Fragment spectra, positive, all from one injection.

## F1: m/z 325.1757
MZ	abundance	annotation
88.039	1000	C3H6NO2+
89.060	533	C4H9O2+
108.081	41	C7H10N+
109.065	29
123.080	24
124.076	54	C7H10NO+
133.086	375	C6H13O3+
136.076	229	C8H10NO+
150.078	61
151.096	35
153.102	146	C8H13N2O+
155.070	30
173.096	42	C12H13O+
177.113	69	C8H17O4+
190.123	27
191.106	27
195.123	33
208.097	43	C11H14NO3+
218.118	65	C13H16NO2+
234.112	25
239.149	780
250.145	31
261.120	38
262.107	58	C14H16NO4+
275.102	30
278.139	94	C15H20NO4+
279.130	41
280.117	27
289.113	34
290.103	32
293.113	56
307.085	30
307.127	136
307.164	44
308.111	62
325.175	284	C16H25N2O5+ (precursor)
Identity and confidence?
Tentative composition C16H25N2O5+. This spectrum alone may not be enough to confirm it. Estimated probability 0.61. Retention time: 190 s.

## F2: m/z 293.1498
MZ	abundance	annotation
81.070	13	C6H9+
86.097	14	C5H12N+
93.070	14	C7H9+
99.044	21	C5H7O2+
107.049	12	C7H7O+
109.065	19	C7H9O+
111.080	16	C7H11O+
113.060	13	C6H9O2+
123.080	18
124.075	23	C7H10NO+
133.065	13	C9H9O+
133.101	12	C10H13+
136.076	15	C8H10NO+
145.102	16	C11H13+
147.081	12	C10H11O+
157.101	14	C12H13+
159.081	12	C11H11O+
162.092	13	C10H12NO+
173.096	13	C12H13O+
187.075	13	C12H11O2+
201.091	15	C13H13O2+
204.102	18	C12H14NO2+
215.121	26
229.086	13	C14H13O3+
231.114	33
231.149	13	C14H19N2O+
233.131	27
243.113	38	C14H15N2O2+
247.106	22
247.146	35
248.128	21	C14H18NO3+
249.160	20	C14H21N2O2+
261.124	138	C14H17N2O3+
275.103	63
275.139	174	C15H19N2O3+
293.150	1000	C15H21N2O4+ (precursor)
What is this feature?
Ion C15H21N2O4+, likely [M+H]+ of C15H20N2O4; structure open. Estimated probability 0.80. Retention time: 190 s.

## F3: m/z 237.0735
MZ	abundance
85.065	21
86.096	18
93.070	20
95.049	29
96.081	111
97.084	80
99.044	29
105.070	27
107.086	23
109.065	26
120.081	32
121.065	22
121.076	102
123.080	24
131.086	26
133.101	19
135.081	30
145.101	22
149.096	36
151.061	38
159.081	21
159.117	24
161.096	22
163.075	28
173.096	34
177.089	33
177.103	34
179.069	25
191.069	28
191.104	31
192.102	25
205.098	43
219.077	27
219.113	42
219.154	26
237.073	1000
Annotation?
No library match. No confident formula. Mass differences fit CH2O2 to 191.069. Low-mass fragments fit 151.061 C6H7N4O+, 135.081 C9H11O+, 121.076 C7H9N2+, 121.065 C8H9O+, 109.065 C7H9O+, 107.086 C8H11+, 105.070 C8H9+, 99.044 C5H7O2+, 95.049 C6H7O+, 93.070 C7H9+, 86.096 C5H12N+, 85.065 C5H9O+. Commonly read as 86.096 (leucine or isoleucine immonium), though other structures fit. Retention time: 196 s.

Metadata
Source given for the study: environmental samples
Acquired on: Q Exactive
Preparation in this study: DOM solid-phase extracted on PPL cartridges, eluted with methanol; LC-MS on Q Exactive.
Sample: setting: water depth 12 m; material: seawater dissolved organic matter (PPL extract); extract: PPL solid-phase extraction, methanol
Dataset: DOM - Patagonia Fjord
Repository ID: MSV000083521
